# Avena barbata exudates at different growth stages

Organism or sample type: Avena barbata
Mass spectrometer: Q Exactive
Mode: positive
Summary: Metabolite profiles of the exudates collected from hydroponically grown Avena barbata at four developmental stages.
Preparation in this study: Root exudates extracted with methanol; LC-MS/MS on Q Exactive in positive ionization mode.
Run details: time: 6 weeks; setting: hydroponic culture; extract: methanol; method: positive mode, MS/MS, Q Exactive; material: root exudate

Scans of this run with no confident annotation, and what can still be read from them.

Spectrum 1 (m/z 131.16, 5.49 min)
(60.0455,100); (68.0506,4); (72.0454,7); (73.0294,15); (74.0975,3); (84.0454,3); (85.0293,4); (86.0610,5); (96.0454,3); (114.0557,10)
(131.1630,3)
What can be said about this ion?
Not annotated.

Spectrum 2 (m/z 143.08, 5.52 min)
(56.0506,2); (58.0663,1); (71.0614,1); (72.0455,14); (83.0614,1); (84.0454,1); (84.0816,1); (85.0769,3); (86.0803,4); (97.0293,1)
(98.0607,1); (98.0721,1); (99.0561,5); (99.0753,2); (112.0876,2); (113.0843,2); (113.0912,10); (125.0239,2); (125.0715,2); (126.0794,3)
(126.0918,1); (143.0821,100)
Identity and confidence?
Possibly a dimer of the ion at 72.0455. By mass alone: 99.0561 C4H7N2O+, 71.0614 C3H7N2+.

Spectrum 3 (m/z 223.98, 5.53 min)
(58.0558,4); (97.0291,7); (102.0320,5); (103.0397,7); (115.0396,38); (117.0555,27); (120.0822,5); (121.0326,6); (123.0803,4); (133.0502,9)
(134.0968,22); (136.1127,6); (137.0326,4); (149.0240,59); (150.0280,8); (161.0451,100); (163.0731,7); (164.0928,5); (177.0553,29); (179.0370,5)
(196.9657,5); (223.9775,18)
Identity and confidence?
No annotation.

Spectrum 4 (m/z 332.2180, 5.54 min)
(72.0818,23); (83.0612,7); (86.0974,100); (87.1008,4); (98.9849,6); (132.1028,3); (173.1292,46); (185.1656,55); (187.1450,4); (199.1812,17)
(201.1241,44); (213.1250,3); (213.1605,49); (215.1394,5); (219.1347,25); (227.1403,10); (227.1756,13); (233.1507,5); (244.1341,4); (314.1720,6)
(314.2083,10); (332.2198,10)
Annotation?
By mass alone: 86.0974 C5H12N+, 83.0612 C4H7N2+, 72.0818 C4H10N+.

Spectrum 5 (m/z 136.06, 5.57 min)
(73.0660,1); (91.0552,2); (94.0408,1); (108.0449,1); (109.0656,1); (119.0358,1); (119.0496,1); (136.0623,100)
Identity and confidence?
By mass alone: 73.0660 C4H9O+.

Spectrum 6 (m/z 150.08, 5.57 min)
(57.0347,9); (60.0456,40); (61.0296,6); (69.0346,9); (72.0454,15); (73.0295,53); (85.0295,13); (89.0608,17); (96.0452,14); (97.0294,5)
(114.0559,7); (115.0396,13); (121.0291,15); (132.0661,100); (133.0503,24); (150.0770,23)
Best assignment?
By mass alone: 96.0452 C5H6NO+.

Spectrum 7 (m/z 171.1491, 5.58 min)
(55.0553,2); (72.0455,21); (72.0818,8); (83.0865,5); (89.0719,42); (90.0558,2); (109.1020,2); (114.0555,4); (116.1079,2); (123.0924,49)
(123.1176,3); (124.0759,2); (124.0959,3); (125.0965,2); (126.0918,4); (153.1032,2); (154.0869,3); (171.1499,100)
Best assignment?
By mass alone: 123.1176 C9H15+, 89.0719 C3H9N2O+, 83.0865 C6H11+, 72.0818 C4H10N+, 72.0455 C3H6NO+.

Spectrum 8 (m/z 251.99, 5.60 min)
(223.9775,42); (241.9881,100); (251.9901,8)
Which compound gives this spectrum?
Reads as inorganic or metal-containing ion. Confidence 0.80.

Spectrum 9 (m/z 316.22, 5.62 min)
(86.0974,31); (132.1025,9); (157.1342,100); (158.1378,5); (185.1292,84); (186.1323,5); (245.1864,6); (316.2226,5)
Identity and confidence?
By mass alone: 132.1025 C6H14NO2+, 86.0974 C5H12N+.

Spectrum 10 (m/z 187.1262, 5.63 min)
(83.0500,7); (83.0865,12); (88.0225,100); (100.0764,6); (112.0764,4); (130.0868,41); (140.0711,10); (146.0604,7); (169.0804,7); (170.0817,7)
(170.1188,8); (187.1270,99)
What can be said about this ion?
By mass alone: 83.0865 C6H11+.

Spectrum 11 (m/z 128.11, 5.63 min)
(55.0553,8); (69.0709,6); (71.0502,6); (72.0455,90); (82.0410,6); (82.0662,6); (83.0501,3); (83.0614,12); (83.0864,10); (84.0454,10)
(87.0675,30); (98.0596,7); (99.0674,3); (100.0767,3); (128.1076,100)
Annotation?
By mass alone: 82.0662 C5H8N+, 72.0455 C3H6NO+, 71.0502 C4H7O+, 69.0709 C5H9+, 55.0553 C4H7+.

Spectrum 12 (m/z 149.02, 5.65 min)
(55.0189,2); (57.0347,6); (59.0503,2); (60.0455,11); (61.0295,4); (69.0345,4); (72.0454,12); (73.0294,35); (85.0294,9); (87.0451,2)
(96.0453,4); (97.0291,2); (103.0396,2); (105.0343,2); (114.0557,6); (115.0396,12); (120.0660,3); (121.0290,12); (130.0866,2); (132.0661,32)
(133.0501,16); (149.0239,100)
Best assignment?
By mass alone: 97.0291 C5H5O2+, 85.0294 C4H5O2+, 73.0294 C3H5O2+, 69.0345 C4H5O+, 55.0189 C3H3O+.

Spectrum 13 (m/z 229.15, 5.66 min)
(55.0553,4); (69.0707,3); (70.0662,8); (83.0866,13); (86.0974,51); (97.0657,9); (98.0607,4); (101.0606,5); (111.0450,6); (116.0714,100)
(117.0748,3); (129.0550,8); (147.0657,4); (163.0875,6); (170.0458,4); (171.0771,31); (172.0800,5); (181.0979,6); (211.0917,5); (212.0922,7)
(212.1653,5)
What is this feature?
By mass alone: 86.0974 C5H12N+, 70.0662 C4H8N+.

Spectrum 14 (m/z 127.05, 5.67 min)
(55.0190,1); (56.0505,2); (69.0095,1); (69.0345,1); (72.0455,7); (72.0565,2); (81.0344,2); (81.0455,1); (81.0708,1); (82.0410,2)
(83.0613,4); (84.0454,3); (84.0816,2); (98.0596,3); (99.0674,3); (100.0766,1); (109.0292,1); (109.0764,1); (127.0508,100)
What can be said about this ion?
By mass alone: 84.0454 C4H6NO+, 83.0613 C4H7N2+, 81.0455 C4H5N2+, 81.0344 C5H5O+, 72.0455 C3H6NO+, 69.0345 C4H5O+, 69.0095 C2HN2O+, 56.0505 C3H6N+.

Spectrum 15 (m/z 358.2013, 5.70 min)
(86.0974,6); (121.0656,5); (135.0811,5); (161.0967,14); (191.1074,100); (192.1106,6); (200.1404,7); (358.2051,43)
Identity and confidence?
By mass alone: 135.0811 C9H11O+, 121.0656 C8H9O+, 86.0974 C5H12N+.

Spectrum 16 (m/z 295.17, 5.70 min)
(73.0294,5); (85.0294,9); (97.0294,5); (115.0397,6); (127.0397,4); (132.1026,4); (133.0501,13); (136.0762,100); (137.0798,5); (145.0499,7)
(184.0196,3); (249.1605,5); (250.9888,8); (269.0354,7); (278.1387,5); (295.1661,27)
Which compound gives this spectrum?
By mass alone: 85.0294 C4H5O2+.

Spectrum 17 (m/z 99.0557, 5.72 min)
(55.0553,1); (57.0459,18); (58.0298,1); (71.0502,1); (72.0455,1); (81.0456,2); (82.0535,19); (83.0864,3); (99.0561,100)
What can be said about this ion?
By mass alone: 81.0456 C4H5N2+, 58.0298 C2H4NO+.

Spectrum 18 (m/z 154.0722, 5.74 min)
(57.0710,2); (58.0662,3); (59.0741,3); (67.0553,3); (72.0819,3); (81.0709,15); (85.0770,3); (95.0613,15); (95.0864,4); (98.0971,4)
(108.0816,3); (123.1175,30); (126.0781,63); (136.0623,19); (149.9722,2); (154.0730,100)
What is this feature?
By mass alone: 136.0623 C5H6N5+.

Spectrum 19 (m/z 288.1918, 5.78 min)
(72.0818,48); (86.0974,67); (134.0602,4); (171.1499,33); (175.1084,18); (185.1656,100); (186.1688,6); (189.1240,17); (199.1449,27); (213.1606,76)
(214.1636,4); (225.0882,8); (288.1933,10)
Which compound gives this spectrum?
By mass alone: 86.0974 C5H12N+, 72.0818 C4H10N+.
